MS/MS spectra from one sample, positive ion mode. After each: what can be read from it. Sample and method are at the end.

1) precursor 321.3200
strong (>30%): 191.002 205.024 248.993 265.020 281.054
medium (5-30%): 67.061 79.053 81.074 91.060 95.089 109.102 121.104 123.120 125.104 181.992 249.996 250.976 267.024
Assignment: Fragments with one fitting formula: 109.102 C8H13+. No confident formula. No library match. RT = 637 s

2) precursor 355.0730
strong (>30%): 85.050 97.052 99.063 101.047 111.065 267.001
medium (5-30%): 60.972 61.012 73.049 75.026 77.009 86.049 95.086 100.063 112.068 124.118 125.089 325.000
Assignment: Fragments with one fitting formula: 97.052 C3H5N4+, 95.086 C7H11+. No confident formula. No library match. RT = 638 s

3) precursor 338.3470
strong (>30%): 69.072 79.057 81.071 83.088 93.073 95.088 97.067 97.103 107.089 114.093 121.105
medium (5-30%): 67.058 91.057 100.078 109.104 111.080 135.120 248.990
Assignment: Fragments with one fitting formula: 114.093 C6H12NO+, 81.071 C6H9+. No confident formula. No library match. RT = 639 s

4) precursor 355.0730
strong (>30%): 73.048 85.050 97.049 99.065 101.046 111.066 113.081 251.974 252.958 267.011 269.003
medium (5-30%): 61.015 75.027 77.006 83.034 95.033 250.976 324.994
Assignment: No confident formula. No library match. RT = 639 s

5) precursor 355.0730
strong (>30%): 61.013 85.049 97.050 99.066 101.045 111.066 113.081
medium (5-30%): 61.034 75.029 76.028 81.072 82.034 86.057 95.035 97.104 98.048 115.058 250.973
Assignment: Fragments with one fitting formula: 95.035 C3H3N4+. No confident formula. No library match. RT = 642 s

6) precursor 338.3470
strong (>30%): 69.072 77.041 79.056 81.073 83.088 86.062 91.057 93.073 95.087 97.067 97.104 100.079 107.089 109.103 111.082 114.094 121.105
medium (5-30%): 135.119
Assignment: No confident formula. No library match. RT = 642 s

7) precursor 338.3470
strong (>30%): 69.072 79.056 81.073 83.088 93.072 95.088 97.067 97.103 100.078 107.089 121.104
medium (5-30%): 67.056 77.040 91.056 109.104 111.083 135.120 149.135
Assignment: No confident formula. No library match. RT = 643 s

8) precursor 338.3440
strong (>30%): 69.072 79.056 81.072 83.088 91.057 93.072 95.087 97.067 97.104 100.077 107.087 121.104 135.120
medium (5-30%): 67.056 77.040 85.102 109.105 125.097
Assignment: Ion C22H44NO+, likely [M+H]+ of C22H43NO; structure open. Much of the strong signal is not assigned to this ion. RT = 644 s

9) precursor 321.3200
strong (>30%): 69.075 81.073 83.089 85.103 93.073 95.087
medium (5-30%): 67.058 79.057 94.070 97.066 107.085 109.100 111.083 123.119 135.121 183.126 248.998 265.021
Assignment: Fragments with one fitting formula: 97.066 C6H9O+. No confident formula. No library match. RT = 645 s

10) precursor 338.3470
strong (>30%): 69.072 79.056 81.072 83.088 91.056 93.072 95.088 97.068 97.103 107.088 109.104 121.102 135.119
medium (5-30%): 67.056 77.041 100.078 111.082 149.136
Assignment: Fragments with one fitting formula: 121.102 C9H13+, 111.082 C7H11O+. No confident formula. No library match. RT = 646 s

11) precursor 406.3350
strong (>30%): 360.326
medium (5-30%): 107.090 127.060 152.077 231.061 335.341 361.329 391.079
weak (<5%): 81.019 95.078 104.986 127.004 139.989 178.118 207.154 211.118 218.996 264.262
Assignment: Best ion formula, uncertain: C25H44NO3+. RT = 646 s

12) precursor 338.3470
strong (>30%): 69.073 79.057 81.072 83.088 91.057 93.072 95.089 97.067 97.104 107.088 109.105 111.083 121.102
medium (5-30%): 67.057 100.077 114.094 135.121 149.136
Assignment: Fragments with one fitting formula: 121.102 C9H13+. No confident formula. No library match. RT = 646 s

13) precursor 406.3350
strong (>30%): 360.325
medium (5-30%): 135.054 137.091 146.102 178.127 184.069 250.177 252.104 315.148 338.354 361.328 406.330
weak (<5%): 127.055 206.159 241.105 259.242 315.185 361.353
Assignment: Best ion formula, uncertain: C25H44NO3+. RT = 647 s

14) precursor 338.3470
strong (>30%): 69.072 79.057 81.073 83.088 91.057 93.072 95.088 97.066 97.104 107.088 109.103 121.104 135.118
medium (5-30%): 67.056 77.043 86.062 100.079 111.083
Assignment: Fragments with one fitting formula: 135.118 C10H15+. No confident formula. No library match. RT = 647 s

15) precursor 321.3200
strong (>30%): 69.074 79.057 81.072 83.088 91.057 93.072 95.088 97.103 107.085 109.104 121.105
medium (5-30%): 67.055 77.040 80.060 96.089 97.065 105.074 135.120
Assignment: Fragments with one fitting formula: 67.055 C5H7+. No confident formula. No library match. RT = 647 s

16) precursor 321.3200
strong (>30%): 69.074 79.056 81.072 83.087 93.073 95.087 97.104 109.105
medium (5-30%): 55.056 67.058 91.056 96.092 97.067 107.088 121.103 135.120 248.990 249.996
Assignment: Fragments with one fitting formula: 83.087 C6H11+. No confident formula. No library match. RT = 648 s

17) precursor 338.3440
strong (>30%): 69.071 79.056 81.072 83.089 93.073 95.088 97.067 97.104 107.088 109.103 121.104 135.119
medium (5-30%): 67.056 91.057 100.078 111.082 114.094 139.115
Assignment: Ion formula C22H44NO+; adduct and structure open. This scan alone may not settle the call. Much of the strong signal is not assigned to this ion. RT = 649 s

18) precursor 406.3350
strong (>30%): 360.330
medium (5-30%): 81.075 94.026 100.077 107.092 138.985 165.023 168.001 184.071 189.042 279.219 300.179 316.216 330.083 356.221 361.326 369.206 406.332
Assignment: Ion formula C25H44NO3+; adduct and structure open. RT = 650 s

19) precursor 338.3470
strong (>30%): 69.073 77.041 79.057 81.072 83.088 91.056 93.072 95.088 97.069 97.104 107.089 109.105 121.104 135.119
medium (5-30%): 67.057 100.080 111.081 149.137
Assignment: No confident formula. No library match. RT = 651 s

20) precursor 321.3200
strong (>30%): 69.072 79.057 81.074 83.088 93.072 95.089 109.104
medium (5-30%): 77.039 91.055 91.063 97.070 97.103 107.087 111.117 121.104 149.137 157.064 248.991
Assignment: Fragments with one fitting formula: 91.055 C7H7+, 77.039 C6H5+. No confident formula. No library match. RT = 651 s

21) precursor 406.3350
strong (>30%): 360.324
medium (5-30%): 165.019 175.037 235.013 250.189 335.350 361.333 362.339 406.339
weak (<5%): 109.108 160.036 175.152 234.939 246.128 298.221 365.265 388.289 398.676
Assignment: Best ion formula, uncertain: C25H44NO3+. RT = 651 s

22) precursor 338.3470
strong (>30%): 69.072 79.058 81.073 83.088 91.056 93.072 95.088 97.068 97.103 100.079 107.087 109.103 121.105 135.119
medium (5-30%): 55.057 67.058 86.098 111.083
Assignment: No confident formula. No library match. RT = 653 s

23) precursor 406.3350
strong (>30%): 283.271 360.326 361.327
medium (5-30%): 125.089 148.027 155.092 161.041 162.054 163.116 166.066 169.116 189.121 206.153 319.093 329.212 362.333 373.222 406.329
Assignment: Best ion formula, uncertain: C25H44NO3+. Much of the strong signal is not assigned to this ion. RT = 654 s

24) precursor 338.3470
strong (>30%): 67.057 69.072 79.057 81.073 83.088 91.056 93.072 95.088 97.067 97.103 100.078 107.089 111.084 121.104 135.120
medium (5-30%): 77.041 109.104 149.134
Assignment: No confident formula. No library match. RT = 655 s

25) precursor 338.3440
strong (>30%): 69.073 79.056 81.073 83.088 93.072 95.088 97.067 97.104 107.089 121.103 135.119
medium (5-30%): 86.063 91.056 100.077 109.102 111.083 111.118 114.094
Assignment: Ion formula C22H44NO+; adduct and structure open. This scan alone may not settle the call. Much of the strong signal is not assigned to this ion. RT = 656 s

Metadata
Instrument: Xevo G2 Q-Tof
Preparation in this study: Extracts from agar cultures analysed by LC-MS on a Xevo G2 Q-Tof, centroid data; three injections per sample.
Sample: run type: medium control; medium: LB
Data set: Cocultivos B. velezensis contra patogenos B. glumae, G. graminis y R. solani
Keywords: coculture
